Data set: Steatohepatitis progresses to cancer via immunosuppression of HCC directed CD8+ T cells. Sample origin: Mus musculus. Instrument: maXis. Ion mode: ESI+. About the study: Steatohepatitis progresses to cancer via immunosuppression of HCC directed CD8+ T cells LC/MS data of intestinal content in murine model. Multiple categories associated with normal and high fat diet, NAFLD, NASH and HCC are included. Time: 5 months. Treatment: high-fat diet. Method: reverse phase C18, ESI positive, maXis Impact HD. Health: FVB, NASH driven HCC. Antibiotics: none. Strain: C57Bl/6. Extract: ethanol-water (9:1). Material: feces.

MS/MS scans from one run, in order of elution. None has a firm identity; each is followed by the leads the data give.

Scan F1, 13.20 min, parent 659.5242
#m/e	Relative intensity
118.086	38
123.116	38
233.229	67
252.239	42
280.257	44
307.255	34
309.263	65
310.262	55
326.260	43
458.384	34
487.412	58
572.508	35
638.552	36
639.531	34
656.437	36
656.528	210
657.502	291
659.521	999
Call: Best ion formula, uncertain: C39H72NaO6+. Another ion of the same compound would help confirm this.

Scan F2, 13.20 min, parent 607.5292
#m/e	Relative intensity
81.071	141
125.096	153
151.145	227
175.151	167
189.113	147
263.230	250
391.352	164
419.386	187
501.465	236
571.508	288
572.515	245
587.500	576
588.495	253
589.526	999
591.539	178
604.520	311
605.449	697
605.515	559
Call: Best ion formula, uncertain: C38H71O5+.

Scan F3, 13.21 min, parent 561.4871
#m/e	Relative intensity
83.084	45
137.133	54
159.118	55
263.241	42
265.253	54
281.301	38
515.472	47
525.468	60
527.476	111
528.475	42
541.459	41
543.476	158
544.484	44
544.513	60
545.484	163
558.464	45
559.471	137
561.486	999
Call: Best ion formula, uncertain: C36H65O4+.

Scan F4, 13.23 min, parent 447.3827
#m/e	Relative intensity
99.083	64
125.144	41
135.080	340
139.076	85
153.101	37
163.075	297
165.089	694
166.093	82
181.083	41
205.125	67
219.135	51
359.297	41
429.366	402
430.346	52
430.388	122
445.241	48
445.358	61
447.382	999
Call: Composition C29H51O3+; not identified further. This scan alone may not settle the call.
Structure candidates for C29H50O3 [M+H]+, most likely first: Tocopherylquinone, CC1=C(C)C(=O)C(CCC(C)(O)CCCC(C)CCCC(C)CCCC(C)C)=C(C)C1=O 0.20; Cc1c(O)c(C)c2c(c1CO)OC(C)(CCCC(C)CCCC(C)CCCC(C)C)CC2 0.11; Cc1c(C)c2c(c(C)c1O)CCC(C)(CCCC(C)CC(O)CC(C)CCCC(C)C)O2 0.08; 13-hydroxy-alpha-tocopherol, Cc1c(C)c2c(c(C)c1O)CCC(C)(CCCC(C)CCCC(C)CCCC(C)CO)O2 0.07; Cc1c(C)c2c(c(C)c1O)CCC(C)(CCCCCCCCCCCCCCCCO)O2 0.06; not listed 0.48
Peaks: 447.382 C29H51O3+ (precursor); 219.135 C14H19O2+; 165.089 C10H13O2+; 163.075 C10H11O2+; 135.080 C9H11O+

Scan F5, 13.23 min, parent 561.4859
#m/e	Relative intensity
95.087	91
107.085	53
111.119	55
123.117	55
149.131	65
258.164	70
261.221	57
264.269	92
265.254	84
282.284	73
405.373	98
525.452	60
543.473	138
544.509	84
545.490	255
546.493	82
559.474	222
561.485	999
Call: Best ion formula, uncertain: C36H65O4+.

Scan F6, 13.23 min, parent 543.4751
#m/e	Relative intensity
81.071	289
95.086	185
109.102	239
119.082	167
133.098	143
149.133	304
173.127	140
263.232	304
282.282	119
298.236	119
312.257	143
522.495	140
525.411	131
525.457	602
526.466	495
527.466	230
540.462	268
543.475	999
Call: Best ion formula, uncertain: C36H63O3+. This scan alone may not settle the call.

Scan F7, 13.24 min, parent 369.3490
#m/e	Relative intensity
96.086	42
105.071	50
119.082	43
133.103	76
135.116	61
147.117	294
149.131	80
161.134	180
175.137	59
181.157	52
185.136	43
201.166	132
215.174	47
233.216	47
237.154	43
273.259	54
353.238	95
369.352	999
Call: Best ion formula, uncertain: C27H45+.

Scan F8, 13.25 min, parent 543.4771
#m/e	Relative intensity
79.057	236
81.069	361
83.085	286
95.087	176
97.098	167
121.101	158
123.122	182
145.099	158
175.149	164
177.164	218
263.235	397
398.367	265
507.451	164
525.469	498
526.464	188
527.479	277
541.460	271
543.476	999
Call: Best ion formula, uncertain: C36H63O3+. This scan alone may not settle the call.
